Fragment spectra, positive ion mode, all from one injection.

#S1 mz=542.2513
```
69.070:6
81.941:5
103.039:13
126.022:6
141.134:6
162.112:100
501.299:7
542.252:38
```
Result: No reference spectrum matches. No formula scored well. Low-mass fragments fit 103.039 C4H7O3+, 69.070 C5H9+. Retention 6.4 min.

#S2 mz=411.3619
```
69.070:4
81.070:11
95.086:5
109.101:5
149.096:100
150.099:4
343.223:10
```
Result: Tentatively CC(C)=CCCC(C)CCCC(C)=CCCC1(C)CCc2cc(C)c(C)c(C)c2O1 or a related isomer (C29H46O, [M+H]+). Class: Prenol lipids. Estimated probability 0.50. Retention 6.9 min.
Candidates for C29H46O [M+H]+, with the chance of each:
  CC(C)=CCCC(C)CCCC(C)=CCCC1(C)CCc2cc(C)c(C)c(C)c2O1, p=27%
  CC(C)=CCCC(C)=CCCC(C)CCCC1(C)CCc2c(C)cc(C)c(C)c2O1 (in silico), p=13%
  not listed, p=60%

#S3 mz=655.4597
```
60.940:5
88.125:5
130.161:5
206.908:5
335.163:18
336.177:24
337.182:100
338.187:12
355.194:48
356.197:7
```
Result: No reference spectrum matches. Formula candidates: C37H67O7S+ (79% of fragment height). If right, neutral C37H66O7S, [M+H]+. Retention 7.0 min.

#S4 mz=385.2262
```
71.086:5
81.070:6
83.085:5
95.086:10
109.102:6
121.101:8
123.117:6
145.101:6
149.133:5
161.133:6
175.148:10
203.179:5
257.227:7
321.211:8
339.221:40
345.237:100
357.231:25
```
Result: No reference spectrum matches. No formula scored well. Mass differences fit CO to 357.231, CH2O2 to 339.221. Low-mass fragments fit 161.133 C12H17+, 145.101 C11H13+, 123.117 C9H15+, 121.101 C9H13+, 109.102 C8H13+, 95.086 C7H11+, 81.070 C6H9+, 71.086 C5H11+. Retention 7.0 min.

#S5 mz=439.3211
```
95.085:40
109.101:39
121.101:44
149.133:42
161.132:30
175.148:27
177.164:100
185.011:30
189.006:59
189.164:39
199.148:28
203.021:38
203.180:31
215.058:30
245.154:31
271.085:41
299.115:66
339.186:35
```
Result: C29H43O3+; most likely C29H42O3 as [M+H]+. No structure assigned. Estimated probability 0.73. Retention 7.0 min.
Candidates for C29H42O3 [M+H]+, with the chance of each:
  CC12CCC3(CCC4(C)C(=C3C1)C=CC1C3(C)CCC(O)C(C)(C)C3CCC14C)C(=O)O2 (in silico), p=13%
  not listed, p=87%

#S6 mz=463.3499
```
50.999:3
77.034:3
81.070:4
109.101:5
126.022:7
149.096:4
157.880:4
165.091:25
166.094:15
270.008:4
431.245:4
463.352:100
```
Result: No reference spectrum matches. No formula scored well. Low-mass fragments fit 149.096 C10H13O+, 109.101 C8H13+, 81.070 C6H9+. Retention 7.1 min.

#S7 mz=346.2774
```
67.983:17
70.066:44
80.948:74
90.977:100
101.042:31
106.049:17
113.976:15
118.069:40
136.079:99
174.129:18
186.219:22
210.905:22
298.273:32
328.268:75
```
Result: C19H40NO2S+; most likely C19H39NO2S as [M+H]+. No structure assigned. This scan alone may not settle the call. Estimated probability 0.89. Retention 7.1 min.

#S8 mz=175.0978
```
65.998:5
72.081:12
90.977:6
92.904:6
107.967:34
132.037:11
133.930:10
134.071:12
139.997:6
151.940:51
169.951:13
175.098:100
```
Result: Ion formula probably C9H11N4+. The call may need more than this one scan. Retention 8.4 min.
